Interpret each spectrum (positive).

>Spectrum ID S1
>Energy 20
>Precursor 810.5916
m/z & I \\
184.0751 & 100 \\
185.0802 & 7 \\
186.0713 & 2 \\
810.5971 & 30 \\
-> Ion C46H85NO8P+, likely [M+H]+ of C46H84NO8P; structure open. Likely class: Glycerophospholipids. A better scan would help confirm this. Estimated probability 0.89. Elutes at 4.4 min.

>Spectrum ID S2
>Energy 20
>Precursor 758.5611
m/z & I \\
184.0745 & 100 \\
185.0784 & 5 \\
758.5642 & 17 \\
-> Probably PC 34:2, C42H80NO8P, as [M+H]+. A better scan would help confirm this. Estimated probability 0.88. Elutes at 4.4 min.

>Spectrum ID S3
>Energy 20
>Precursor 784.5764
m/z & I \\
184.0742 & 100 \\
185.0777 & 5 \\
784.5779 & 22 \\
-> Ion C44H83NO8P+, likely [M+H]+ of C44H82NO8P; structure open. Estimated probability 0.81. Elutes at 4.4 min.

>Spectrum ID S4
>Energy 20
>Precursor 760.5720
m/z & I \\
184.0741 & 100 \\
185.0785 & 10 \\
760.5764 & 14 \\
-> Ion C42H83NO8P+, likely [M+H]+ of C42H82NO8P; structure open. Likely class: Glycerophospholipids. A better scan would help confirm this. Estimated probability 0.80. Elutes at 4.4 min.

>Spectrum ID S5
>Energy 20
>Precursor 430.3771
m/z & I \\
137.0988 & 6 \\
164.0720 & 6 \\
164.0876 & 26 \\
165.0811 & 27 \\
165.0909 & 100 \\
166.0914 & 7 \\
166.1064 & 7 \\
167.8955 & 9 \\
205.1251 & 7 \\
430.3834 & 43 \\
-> Ion formula probably C29H49O2+. The selected precursor is its M+1 isotope peak. Estimated probability 0.73. Elutes at 4.4 min.

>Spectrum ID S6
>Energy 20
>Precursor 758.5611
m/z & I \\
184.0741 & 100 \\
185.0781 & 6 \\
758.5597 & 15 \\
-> Probably PC 34:2, C42H80NO8P, as [M+H]+. A better scan would help confirm this. Estimated probability 0.90. Elutes at 4.4 min.

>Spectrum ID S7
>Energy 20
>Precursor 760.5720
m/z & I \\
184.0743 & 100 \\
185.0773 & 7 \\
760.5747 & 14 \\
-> Ion C42H83NO8P+, likely [M+H]+ of C42H82NO8P; structure open. Likely class: Glycerophospholipids. A better scan would help confirm this. Estimated probability 0.86. Elutes at 4.4 min.

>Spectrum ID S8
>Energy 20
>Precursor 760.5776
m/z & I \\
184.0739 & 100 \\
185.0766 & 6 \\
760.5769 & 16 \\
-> Probably PC 34:1, C42H82NO8P, as [M+H]+. Estimated probability 0.87. Elutes at 4.4 min.

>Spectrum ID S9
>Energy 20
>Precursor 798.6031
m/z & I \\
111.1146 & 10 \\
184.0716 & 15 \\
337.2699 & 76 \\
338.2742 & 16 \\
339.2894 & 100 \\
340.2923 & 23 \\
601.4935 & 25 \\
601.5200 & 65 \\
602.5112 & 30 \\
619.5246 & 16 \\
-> Ion formula probably C45H85NO8P+. Likely class: Glycerophospholipids. A better scan would help confirm this. Estimated probability 0.85. Elutes at 4.4 min.
Peaks: 184.0716 C5H15NO4P+; 337.2699 C21H37O3+; 339.2894 C21H39O3+; 601.5200 C39H69O4+

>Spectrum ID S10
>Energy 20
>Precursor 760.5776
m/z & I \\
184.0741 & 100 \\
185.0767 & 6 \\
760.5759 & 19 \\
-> Probably PC 34:1, C42H82NO8P, as [M+H]+. Estimated probability 0.87. Elutes at 4.5 min.

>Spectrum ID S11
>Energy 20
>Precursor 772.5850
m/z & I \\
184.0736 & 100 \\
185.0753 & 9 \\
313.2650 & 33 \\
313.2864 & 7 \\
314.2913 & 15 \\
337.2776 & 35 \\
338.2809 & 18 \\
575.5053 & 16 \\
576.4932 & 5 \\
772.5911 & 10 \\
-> Ion formula probably C43H83NO8P+. Estimated probability 0.56. Elutes at 4.5 min.
Peaks: 313.2864 C23H37+; 575.5053 C37H67O4+; 772.5911 C43H83NO8P+ precursor

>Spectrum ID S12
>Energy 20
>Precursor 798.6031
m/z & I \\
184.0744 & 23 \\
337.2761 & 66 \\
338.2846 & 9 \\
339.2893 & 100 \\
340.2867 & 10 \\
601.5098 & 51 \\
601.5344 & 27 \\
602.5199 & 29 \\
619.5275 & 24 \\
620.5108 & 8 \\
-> Ion formula probably C45H85NO8P+. Likely class: Glycerophospholipids. A better scan would help confirm this. Estimated probability 0.85. Elutes at 4.5 min.
Peaks: 337.2761 C21H37O3+; 339.2893 C21H39O3+; 340.2867 C20H38NO3+

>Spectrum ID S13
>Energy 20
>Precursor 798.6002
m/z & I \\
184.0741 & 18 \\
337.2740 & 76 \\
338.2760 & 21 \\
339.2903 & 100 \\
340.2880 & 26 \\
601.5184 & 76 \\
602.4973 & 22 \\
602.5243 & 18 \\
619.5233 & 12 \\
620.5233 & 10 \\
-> Ion formula probably C45H85NO8P+. Likely class: Glycerophospholipids. A better scan would help confirm this. Estimated probability 0.85. Elutes at 4.5 min.
Peaks: 337.2740 C21H37O3+; 339.2903 C21H39O3+; 601.5184 C39H69O4+

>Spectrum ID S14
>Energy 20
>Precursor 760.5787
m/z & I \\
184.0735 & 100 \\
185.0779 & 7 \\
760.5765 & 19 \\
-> Ion C42H83NO8P+, likely [M+H]+ of C42H82NO8P; structure open. Likely class: Glycerophospholipids. Estimated probability 0.88. Elutes at 4.5 min.

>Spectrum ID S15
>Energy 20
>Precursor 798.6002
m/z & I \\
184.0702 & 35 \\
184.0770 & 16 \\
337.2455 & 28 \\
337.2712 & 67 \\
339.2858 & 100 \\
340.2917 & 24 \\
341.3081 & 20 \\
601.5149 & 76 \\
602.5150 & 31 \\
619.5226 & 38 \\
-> Ion formula probably C45H85NO8P+. Likely class: Glycerophospholipids. A better scan would help confirm this. Estimated probability 0.85. Elutes at 4.5 min.
Peaks: 184.0770 C12H10NO+; 337.2712 C21H37O3+; 339.2858 C21H39O3+; 602.5150 C38H68NO4+

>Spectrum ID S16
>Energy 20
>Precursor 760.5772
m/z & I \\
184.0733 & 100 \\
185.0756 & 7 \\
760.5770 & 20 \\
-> Ion C42H83NO8P+, likely [M+H]+ of C42H82NO8P; structure open. Likely class: Glycerophospholipids. A better scan would help confirm this. Estimated probability 0.82. Elutes at 4.5 min.
Peaks: 184.0733 C5H15NO4P+; 760.5770 C42H83NO8P+ precursor

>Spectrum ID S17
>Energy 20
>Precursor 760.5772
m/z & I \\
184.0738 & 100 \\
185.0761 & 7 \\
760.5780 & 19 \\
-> Ion C42H83NO8P+, likely [M+H]+ of C42H82NO8P; structure open. Likely class: Glycerophospholipids. A better scan would help confirm this. Estimated probability 0.82. Elutes at 4.5 min.

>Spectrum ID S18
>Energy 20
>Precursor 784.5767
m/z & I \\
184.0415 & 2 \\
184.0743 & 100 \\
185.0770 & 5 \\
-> Ion C44H83NO8P+, likely [M+H]+ of C44H82NO8P; structure open. Estimated probability 0.81. Elutes at 4.5 min.

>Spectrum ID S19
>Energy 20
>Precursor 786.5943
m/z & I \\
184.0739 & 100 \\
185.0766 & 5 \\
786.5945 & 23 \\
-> The ion is C44H85NO8P+. Likely class: Glycerophospholipids. A better scan would help confirm this. Estimated probability 0.93. Elutes at 4.5 min.

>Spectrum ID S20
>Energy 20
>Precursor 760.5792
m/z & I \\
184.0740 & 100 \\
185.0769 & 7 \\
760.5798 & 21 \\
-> Ion C42H83NO8P+, likely [M+H]+ of C42H82NO8P; structure open. Likely class: Glycerophospholipids. A better scan would help confirm this. Estimated probability 0.90. Elutes at 4.5 min.

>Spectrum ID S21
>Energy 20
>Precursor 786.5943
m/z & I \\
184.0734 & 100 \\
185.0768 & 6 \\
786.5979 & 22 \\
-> Ion formula probably C44H85NO8P+. Likely class: Glycerophospholipids. Estimated probability 0.81. Elutes at 4.6 min.
Peaks: 184.0734 C5H15NO4P+; 786.5979 C44H85NO8P+ precursor

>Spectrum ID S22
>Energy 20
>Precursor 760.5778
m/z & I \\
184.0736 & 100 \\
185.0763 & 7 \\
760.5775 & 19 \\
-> Probably PC 34:1, C42H82NO8P, as [M+H]+. A better scan would help confirm this. Estimated probability 0.82. Elutes at 4.6 min.

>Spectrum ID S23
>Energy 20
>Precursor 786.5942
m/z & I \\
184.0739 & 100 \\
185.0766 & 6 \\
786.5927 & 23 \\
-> Ion formula probably C44H85NO8P+. Likely class: Glycerophospholipids. Estimated probability 0.86. Elutes at 4.6 min.

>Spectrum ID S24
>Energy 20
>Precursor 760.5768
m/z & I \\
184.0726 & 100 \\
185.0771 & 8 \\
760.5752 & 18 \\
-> Probably PC 34:1, C42H82NO8P, as [M+H]+. A better scan would help confirm this. Estimated probability 0.81. Elutes at 4.6 min.
Peaks: 184.0726 C5H15NO4P+

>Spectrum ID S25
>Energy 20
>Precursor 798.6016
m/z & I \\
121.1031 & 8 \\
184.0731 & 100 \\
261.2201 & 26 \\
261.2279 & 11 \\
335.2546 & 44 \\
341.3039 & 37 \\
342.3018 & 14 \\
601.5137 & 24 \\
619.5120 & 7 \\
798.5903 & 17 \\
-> Ion formula probably C45H85NO8P+. Elutes at 4.6 min.
Peaks: 184.0731 C5H15NO4P+; 261.2201 C18H29O+; 335.2546 C21H35O3+; 341.3039 C21H41O3+; 342.3018 C20H40NO3+

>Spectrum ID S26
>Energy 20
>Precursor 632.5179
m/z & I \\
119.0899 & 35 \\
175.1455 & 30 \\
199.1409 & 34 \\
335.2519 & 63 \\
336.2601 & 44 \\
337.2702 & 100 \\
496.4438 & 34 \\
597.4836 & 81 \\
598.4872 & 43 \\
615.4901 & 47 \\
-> Ion formula probably C39H70NO5+. Likely class: Glycerolipids. Estimated probability 0.85. Elutes at 4.6 min.
Peaks: 337.2702 C21H37O3+; 597.4836 C39H65O4+; 598.4872 C38H64NO4+

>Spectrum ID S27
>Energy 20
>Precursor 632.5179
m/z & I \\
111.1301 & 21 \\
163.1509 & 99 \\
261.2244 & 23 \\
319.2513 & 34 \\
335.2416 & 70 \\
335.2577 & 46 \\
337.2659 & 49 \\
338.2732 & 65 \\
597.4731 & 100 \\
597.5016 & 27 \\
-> The ion is C39H70NO5+. A better scan would help confirm this. Elutes at 4.6 min.

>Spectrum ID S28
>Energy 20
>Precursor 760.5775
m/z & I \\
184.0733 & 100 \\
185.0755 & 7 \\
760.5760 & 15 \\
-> Ion C42H83NO8P+, likely [M+H]+ of C42H82NO8P; structure open. Likely class: Glycerophospholipids. Estimated probability 0.88. Elutes at 4.6 min.
Peaks: 184.0733 C5H15NO4P+

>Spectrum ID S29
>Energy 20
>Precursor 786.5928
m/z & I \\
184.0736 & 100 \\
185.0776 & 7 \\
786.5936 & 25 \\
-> Ion formula probably C44H85NO8P+. Estimated probability 0.81. Elutes at 4.6 min.

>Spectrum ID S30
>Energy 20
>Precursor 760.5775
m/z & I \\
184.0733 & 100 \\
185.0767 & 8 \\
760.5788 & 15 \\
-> A weak lead: PC 34:2, C42H80NO8P, [M+H]+. The selected precursor is its M+2 isotope peak. Estimated probability 0.62. Elutes at 4.6 min.

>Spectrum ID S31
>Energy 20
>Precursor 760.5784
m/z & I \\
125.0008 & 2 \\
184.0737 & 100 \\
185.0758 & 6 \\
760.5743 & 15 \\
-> Probably PC 34:1, C42H82NO8P, as [M+H]+. A better scan would help confirm this. Estimated probability 0.81. Elutes at 4.7 min.

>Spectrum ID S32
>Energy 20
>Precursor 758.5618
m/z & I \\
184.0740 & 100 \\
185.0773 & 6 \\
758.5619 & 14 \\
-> Ion C42H81NO8P+, likely [M+H]+ of C42H80NO8P; structure open. Likely class: Glycerophospholipids. A better scan would help confirm this. Estimated probability 0.87. Elutes at 4.7 min.

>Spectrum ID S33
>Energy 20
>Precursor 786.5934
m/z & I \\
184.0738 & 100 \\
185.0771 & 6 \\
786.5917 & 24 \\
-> The ion is C44H85NO8P+. Likely class: Glycerophospholipids. A better scan would help confirm this. Estimated probability 0.98. Elutes at 4.7 min.

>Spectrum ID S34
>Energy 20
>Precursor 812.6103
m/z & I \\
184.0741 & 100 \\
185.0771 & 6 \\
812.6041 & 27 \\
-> Ion C46H87NO8P+, likely [M+H]+ of C46H86NO8P; structure open. Likely class: Glycerophospholipids. A better scan would help confirm this. Estimated probability 0.92. Elutes at 4.7 min.

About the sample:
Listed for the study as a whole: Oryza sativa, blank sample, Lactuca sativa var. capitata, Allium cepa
Instrument: Waters Xevo G2 Q-Tof
This injection: growth med: soil (promix and vermiculite); organism: Allium tuberosum; tissue: leaf, stem
Title: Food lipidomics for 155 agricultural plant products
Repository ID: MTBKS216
